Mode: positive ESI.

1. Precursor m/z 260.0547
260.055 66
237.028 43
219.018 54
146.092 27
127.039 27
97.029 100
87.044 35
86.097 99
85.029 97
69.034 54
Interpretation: By mass alone: 127.039 C6H7O3+, 97.029 C5H5O2+, 87.044 C4H7O2+, 85.029 C4H5O2+, 69.034 C4H5O+. Eluted at 0.4 min.

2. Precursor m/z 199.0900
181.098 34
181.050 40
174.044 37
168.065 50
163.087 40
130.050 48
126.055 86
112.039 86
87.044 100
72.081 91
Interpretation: By mass alone: 72.081 C4H10N+. Eluted at 0.4 min.

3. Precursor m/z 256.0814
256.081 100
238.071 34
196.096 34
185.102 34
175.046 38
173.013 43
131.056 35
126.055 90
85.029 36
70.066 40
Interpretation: Tentatively Diroximel, COC(=O)C=CC(=O)OCCN1C(=O)CCC1=O (C11H13NO6, [M+H]+). Eluted at 0.4 min.

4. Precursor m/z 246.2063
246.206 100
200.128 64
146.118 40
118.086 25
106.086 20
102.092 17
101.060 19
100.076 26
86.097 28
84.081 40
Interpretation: Tentative composition C13H28NO3+. Eluted at 0.4 min.
Peaks: 246.206 precursor; 146.118 C7H16NO2+; 118.086 C5H12NO2+; 106.086 C4H12NO2+; 102.092 C5H12NO+; 101.060 C5H9O2+; 100.076 C5H10NO+; 86.097 C5H12N+; 84.081 C5H10N+

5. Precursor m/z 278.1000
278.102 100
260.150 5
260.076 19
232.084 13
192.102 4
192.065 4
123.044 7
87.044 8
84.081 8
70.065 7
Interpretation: By mass alone: 123.044 C7H7O2+, 87.044 C4H7O2+, 84.081 C5H10N+, 70.065 C4H8N+. Often a marker: 84.081 (lysine or pipecolate immonium), 70.065 (proline immonium); isomers are possible. Eluted at 0.5 min.

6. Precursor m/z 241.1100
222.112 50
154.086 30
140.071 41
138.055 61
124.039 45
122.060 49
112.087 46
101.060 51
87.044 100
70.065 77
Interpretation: By mass alone: 112.087 C5H10N3+, 70.065 C4H8N+. Often a marker: 70.065 (proline immonium); isomers are possible. Eluted at 0.5 min.

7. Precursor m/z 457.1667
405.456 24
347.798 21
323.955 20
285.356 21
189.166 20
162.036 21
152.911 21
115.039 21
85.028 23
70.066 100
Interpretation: By mass alone: 115.039 C5H7O3+, 85.028 C4H5O2+, 70.066 C4H8N+. Often a marker: 70.066 (proline immonium); isomers are possible. Eluted at 0.5 min.

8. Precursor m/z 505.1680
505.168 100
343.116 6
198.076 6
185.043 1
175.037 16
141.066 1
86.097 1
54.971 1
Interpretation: Mass differences fit C6H10O5 to 343.116. By mass alone: 141.066 C6H9N2O2+, 86.097 C5H12N+. Eluted at 0.7 min.

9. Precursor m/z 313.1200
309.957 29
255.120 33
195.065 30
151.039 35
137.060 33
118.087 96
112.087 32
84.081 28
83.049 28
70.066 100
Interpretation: By mass alone: 118.087 C5H12NO2+, 84.081 C5H10N+, 83.049 C5H7O+, 70.066 C4H8N+. Often a marker: 84.081 (lysine or pipecolate immonium), 70.066 (proline immonium); isomers are possible. Eluted at 0.7 min.

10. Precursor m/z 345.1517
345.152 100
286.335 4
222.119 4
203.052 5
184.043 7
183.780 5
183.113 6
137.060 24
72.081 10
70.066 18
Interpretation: By mass alone: 72.081 C4H10N+, 70.066 C4H8N+. Often a marker: 70.066 (proline immonium); isomers are possible. Eluted at 0.7 min.

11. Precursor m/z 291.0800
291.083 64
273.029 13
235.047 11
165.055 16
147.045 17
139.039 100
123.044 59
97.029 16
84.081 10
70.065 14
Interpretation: Ranked ion formulas (unconfirmed): C14H15N2O3S+ 0.79. The first would be C14H14N2O3S as [M+H]+. If C14H15N2O3S+: peaks explained: 165.055 C9H9O3+, 147.045 C9H7O2+, 139.039 C7H7O3+, 123.044 C7H7O2+, 97.029 C5H5O2+, 84.081 C5H10N+, 70.065 C4H8N+. Eluted at 0.7 min.

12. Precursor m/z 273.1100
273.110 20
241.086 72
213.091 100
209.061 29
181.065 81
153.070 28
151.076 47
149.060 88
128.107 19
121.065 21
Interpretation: By mass alone: 121.065 C8H9O+. Eluted at 0.7 min.

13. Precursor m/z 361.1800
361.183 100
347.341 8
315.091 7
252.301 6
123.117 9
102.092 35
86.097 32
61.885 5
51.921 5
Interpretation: By mass alone: 123.117 C9H15+, 102.092 C5H12NO+, 86.097 C5H12N+. Often a marker: 86.097 (leucine or isoleucine immonium); isomers are possible. Eluted at 1.3 min.

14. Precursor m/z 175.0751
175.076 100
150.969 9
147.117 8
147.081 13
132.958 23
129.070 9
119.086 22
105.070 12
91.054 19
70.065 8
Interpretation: Mass differences fit CO to 147.081, CH2O2 to 129.070. By mass alone: 129.070 C10H9+, 119.086 C9H11+, 105.070 C8H9+, 91.054 C7H7+, 70.065 C4H8N+. Often a marker: 91.054 (benzyl or tropylium), 70.065 (proline immonium); isomers are possible. Eluted at 1.5 min.

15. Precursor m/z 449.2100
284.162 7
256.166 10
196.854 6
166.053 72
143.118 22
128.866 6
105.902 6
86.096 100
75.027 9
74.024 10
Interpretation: By mass alone: 143.118 C7H15N2O+, 86.096 C5H12N+, 74.024 C2H4NO2+. Often a marker: 86.096 (leucine or isoleucine immonium); isomers are possible. Ranked ion formulas (unconfirmed): C23H33N2O5S+ 0.28. Eluted at 1.7 min.

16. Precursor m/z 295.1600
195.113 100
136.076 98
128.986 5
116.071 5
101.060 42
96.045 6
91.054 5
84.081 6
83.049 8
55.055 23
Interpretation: By mass alone: 136.076 C8H10NO+, 116.071 C5H10NO2+, 96.045 C5H6NO+, 84.081 C5H10N+, 83.049 C5H7O+, 55.055 C4H7+. Often a marker: 136.076 (tyrosine immonium); isomers are possible. Eluted at 2.0 min.

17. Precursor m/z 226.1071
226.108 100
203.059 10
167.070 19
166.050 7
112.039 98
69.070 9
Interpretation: Ion C11H16NO4+, likely [M+H]+ of C11H15NO4; structure open. Eluted at 2.0 min.
Peaks: 226.108 precursor; 167.070 C9H11O3+ (loss of C2H5NO); 166.050 C8H8NO3+ (loss of C3H8O); 112.039 C5H6NO2+; 69.070 C5H9+

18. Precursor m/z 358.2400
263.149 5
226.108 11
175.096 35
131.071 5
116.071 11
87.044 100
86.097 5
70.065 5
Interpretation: By mass alone: 116.071 C5H10NO2+, 87.044 C4H7O2+. Eluted at 2.0 min.

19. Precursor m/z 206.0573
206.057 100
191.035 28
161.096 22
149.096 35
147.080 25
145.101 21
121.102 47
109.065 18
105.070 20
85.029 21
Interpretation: By mass alone: 109.065 C7H9O+, 85.029 C4H5O2+. Eluted at 2.2 min.

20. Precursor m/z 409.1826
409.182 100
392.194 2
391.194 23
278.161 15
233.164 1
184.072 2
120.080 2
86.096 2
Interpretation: By mass alone: 120.080 C8H10N+, 86.096 C5H12N+. Eluted at 2.3 min.

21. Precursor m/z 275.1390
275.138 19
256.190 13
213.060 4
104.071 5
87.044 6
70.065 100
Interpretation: Ion C15H19N2O3+, likely [M+H]+ of C15H18N2O3; structure open. Likely class: Carboxylic acids and derivatives. Eluted at 2.4 min.
Peaks: 275.138 precursor; 104.071 C4H10NO2+; 87.044 C4H7O2+; 70.065 C4H8N+
Chance of each structure for C15H18N2O3 [M+H]+: O=C(O)C1Cc2ccccc2CN1C(=O)C1CCCN1, p=0.15; O=C(O)C1CN(C(=O)C2CCCN2)Cc2ccccc21, p=0.03; something else, p=0.82

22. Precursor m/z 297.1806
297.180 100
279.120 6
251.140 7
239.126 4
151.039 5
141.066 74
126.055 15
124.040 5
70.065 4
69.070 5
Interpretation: Ion C15H25N2O4+, likely [M+H]+ of C15H24N2O4; structure open. Eluted at 2.4 min.
Peaks: 297.180 precursor; 251.140 C13H19N2O3+ (loss of C2H6O); 151.039 C8H7O3+; 141.066 C6H9N2O2+; 126.055 C6H8NO2+; 124.040 C6H6NO2+; 70.065 C4H8N+; 69.070 C5H9+

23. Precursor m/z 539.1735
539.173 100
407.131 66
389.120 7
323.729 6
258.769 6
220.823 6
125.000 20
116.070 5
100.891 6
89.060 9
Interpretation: Mass differences fit C5H8O4 to 407.131. By mass alone: 116.070 C5H10NO2+, 89.060 C4H9O2+. Eluted at 2.4 min.

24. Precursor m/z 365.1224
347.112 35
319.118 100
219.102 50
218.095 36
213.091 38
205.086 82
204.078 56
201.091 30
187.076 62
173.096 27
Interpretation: Likely calcium adduct ion: CaC12H25N2O8+. Eluted at 2.4 min.

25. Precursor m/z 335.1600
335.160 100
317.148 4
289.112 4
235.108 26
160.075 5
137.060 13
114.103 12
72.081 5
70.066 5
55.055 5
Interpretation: Tentative composition C17H23N2O5+. Eluted at 2.4 min.
Peaks: 335.160 precursor; 235.108 C12H15N2O3+; 160.075 C10H10NO+; 137.060 C8H9O2+; 72.081 C4H10N+; 70.066 C4H8N+; 55.055 C4H7+

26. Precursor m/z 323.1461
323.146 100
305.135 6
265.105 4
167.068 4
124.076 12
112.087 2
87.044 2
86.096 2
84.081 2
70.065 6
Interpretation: Mass differences fit H2O to 305.135. Ranked ion formulas (unconfirmed): C13H19N6O4+ 0.84. The first would be C13H18N6O4 as [M+H]+. If C13H19N6O4+: main product ions: 305.135 C13H17N6O3+, 265.105 C10H13N6O3+, 124.076 C7H10NO+, 112.087 C5H10N3+, 87.044 C4H7O2+, 86.096 C5H12N+, 84.081 C5H10N+, 70.065 C4H8N+. Eluted at 2.5 min.

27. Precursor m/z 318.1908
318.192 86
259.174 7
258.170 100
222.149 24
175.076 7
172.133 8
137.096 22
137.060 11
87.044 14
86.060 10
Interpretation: Tentative composition C15H28NO6+. A better scan would help confirm this. Eluted at 2.5 min.
Peaks: 318.192 precursor; 258.170 C13H24NO4+ (loss of C2H4O2); 222.149 C13H20NO2+ (loss of C2H8O4); 172.133 C9H18NO2+; 137.096 C9H13O+; 137.060 C8H9O2+; 87.044 C4H7O2+; 86.060 C4H8NO+

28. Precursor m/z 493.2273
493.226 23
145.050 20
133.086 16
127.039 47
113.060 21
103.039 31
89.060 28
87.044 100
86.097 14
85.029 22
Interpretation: By mass alone: 113.060 C6H9O2+, 103.039 C4H7O3+, 89.060 C4H9O2+, 87.044 C4H7O2+, 86.097 C5H12N+, 85.029 C4H5O2+. Often a marker: 89.060 (polyethylene glycol unit); isomers are possible. Eluted at 2.6 min.

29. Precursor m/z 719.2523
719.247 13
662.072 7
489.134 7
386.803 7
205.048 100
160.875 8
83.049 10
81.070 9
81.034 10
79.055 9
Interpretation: Tentative composition C33H44NaO16+. Eluted at 2.8 min.
Peaks: 719.247 precursor; 205.048 C9H10NaO4+; 83.049 C5H7O+; 81.070 C6H9+; 81.034 C5H5O+; 79.055 C6H7+

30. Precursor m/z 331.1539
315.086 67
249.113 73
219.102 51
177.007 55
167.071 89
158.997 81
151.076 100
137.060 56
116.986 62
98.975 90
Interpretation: Unassigned. Eluted at 2.8 min.

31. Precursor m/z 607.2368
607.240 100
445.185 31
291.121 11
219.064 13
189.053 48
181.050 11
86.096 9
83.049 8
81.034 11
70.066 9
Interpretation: Mass differences fit C6H10O5 to 445.185. By mass alone: 86.096 C5H12N+, 83.049 C5H7O+, 81.034 C5H5O+, 70.066 C4H8N+. Often a marker: 86.096 (leucine or isoleucine immonium), 70.066 (proline immonium); isomers are possible. Eluted at 2.8 min.

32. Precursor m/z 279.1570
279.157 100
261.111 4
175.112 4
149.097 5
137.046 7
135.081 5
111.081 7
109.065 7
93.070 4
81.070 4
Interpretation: By mass alone: 137.046 C5H5N4O+, 111.081 C7H11O+, 109.065 C7H9O+, 93.070 C7H9+, 81.070 C6H9+. Eluted at 2.9 min.

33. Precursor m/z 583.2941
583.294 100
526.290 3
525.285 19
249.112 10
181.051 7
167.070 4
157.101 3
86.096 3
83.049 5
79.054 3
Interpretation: By mass alone: 86.096 C5H12N+, 83.049 C5H7O+, 79.054 C6H7+. Often a marker: 86.096 (leucine or isoleucine immonium); isomers are possible. Eluted at 3.0 min.

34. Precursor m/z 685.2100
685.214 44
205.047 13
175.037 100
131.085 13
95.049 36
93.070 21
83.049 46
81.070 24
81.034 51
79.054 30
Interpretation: Ranked ion formulas (unconfirmed): C27H42O18P+ 0.73; C32H38NaO15+ 0.25. The first would be C27H41O18P as [M+H]+. If C27H42O18P+: fragments: 205.047 C4H14O7P+, 175.037 C3H12O6P+, 131.085 C10H11+, 95.049 C6H7O+, 93.070 C7H9+, 83.049 C5H7O+, 81.070 C6H9+, 81.034 C5H5O+, 79.054 C6H7+. Eluted at 3.0 min.

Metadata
Source: Homo sapiens
Acquired on: Q Exactive
Material: feces
Method: C18 RP-UHPLC Q Exactive positive
Swab type: S2
Extract: 100% water
Data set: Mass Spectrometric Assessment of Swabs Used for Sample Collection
Keywords: Swab, metabolomics, GNPS, feces
